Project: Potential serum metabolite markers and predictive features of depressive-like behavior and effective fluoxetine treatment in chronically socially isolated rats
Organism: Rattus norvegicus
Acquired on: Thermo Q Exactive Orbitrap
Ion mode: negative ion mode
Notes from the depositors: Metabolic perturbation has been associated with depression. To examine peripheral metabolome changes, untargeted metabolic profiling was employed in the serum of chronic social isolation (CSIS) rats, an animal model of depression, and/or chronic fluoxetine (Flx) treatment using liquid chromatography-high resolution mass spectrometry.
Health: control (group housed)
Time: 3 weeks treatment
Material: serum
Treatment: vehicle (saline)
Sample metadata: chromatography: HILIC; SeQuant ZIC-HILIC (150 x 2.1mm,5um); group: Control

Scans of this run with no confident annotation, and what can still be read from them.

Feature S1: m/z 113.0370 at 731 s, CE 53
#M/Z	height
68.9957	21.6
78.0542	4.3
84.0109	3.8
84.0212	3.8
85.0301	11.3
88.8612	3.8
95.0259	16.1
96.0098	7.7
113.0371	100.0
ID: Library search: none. Formula: undetermined. Neutral losses: H2O to 95.0259. The spectrum may be mixed.

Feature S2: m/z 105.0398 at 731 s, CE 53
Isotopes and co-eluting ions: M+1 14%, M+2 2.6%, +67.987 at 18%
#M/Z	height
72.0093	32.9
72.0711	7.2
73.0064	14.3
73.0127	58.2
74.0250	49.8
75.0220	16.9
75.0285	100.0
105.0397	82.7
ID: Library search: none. Formula: undetermined.

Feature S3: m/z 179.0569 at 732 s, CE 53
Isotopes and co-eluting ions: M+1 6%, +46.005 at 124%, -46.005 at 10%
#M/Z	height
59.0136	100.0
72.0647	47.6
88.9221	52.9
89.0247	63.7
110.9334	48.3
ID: Tentative composition C7H7N4O2-. Some main peaks are unassigned, so the spectrum may be mixed.

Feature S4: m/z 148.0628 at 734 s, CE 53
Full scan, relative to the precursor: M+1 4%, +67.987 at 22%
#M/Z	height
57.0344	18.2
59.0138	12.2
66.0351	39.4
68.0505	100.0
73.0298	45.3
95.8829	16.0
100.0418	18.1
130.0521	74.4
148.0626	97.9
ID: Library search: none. Formula: undetermined. Neutral losses: H2O to 130.0521.

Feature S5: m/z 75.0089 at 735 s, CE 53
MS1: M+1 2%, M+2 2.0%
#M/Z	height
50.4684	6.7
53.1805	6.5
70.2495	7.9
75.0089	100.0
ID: The ion is C2H3O3-. A better scan would help confirm this.

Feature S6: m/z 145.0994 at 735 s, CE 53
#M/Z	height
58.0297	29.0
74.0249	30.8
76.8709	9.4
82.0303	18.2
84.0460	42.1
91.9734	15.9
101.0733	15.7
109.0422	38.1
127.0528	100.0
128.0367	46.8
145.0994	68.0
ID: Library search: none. Formula: undetermined. The spectrum may be mixed.

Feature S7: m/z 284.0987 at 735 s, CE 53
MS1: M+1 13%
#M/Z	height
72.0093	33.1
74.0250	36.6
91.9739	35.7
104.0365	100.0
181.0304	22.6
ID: Ion C9H18NO9-, likely [M-H]- of C9H19NO9; structure open. A better scan would help confirm this. (p = 0.78).
Peak assignments: 104.0365 = C3H6NO3- | 74.0250 = C2H4NO2- | 72.0093 = C2H2NO2-
Chance of each structure: 11% NC(CO)C(=O)OC(O)C(O)C(O)C(O)C(O)CO as [M-H]- (in silico) | 5% NC(CO)C(=O)OCC(O)C(O)C(O)CO as [M+HCOO]- | 84% other

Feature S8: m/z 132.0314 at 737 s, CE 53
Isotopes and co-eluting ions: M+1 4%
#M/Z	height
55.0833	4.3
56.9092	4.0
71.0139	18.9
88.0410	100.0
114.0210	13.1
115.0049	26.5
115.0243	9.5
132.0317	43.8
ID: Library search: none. Formula: undetermined. Neutral losses: NH3 to 115.0049, H2O to 114.0210, CO2 to 88.0410.

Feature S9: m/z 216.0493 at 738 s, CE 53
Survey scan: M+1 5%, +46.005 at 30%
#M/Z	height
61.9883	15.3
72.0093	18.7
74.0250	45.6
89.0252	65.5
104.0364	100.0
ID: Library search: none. Formula: undetermined.

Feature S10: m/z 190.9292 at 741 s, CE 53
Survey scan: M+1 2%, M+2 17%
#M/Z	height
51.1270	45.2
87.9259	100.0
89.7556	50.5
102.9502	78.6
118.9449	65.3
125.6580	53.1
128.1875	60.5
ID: Likely inorganic or metal-containing ion. A better scan would help confirm this. (p = 0.78)

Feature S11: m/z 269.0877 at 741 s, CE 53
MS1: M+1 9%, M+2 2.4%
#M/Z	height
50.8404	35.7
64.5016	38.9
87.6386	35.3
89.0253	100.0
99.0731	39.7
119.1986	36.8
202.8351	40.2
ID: Tentative composition C9H17O9-. A better scan would help confirm this. Some main peaks are unassigned, so the spectrum may be mixed.

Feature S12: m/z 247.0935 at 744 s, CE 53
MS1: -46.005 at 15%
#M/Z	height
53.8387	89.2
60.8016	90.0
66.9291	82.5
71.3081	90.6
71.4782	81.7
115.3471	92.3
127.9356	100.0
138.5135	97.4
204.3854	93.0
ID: Tentative composition C9H15N2O6-. A better scan would help confirm this. Some main peaks are unassigned, so the spectrum may be mixed.

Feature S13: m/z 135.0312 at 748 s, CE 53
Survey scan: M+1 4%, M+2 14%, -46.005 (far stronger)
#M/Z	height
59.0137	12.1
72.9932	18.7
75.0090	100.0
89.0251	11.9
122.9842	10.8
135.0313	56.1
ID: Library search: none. Formula: undetermined. Neutral losses: CH2O2 to 89.0251.

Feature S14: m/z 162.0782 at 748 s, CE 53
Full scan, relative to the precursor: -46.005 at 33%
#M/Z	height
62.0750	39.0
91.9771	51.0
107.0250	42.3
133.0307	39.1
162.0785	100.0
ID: Tentative composition C7H8N5-.

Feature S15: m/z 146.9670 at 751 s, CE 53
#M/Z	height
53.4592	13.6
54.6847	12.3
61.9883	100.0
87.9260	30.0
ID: Likely inorganic or metal-containing ion. A better scan would help confirm this. (p = 0.78) The spectrum may be mixed.

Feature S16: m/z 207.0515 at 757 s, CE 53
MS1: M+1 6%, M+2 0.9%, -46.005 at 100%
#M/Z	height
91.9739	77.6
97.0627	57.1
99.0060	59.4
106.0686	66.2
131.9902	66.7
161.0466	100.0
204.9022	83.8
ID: Tentative composition C7H11O7-. A better scan would help confirm this. Some main peaks are unassigned, so the spectrum may be mixed.

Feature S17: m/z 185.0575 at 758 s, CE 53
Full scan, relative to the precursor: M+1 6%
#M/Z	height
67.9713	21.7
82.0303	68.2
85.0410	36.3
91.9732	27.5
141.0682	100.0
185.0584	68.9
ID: Ion C7H9N2O4-, likely [M-H]- of C7H10N2O4; structure open. (p = 0.88).
Peak assignments: 185.0584 = precursor | 141.0682 = C6H9N2O2- (CO2 lost) | 85.0410 = C3H5N2O- | 82.0303 = C4H4NO-
Chance of each structure for C7H10N2O4 [M-H]-: 7% aspartyl-alanyl-diketopiperazine, CC1NC(=O)C(CC(=O)O)NC1=O | 3% O=C(O)CCC1NC(=O)CNC1=O | 90% other

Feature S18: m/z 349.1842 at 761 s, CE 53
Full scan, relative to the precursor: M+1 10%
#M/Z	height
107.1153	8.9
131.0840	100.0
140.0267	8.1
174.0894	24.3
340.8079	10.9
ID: The ion is C12H25N6O6-. A better scan would help confirm this. (p = 0.96).
Peak assignments: 174.0894 = C6H12N3O3- | 131.0840 = C5H11N2O2-

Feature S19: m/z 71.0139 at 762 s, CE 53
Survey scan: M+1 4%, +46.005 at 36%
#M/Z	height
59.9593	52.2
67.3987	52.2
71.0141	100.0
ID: Tentative composition C3H3O2-. Possibly formed in the source.

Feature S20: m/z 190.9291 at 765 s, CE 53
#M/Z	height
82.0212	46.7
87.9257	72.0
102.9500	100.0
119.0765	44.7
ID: Likely inorganic or metal-containing ion. A better scan would help confirm this. (p = 0.78)

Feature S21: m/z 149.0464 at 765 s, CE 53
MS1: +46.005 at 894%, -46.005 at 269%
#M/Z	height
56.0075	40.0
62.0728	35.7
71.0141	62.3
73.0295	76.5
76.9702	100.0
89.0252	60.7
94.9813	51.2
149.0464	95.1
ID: Tentative composition C6H5N4O-. A better scan would help confirm this. Some main peaks are unassigned, so the spectrum may be mixed.

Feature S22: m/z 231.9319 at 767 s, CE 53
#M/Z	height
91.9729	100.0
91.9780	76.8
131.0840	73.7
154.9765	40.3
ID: Likely inorganic or metal-containing ion. (p = 0.65)
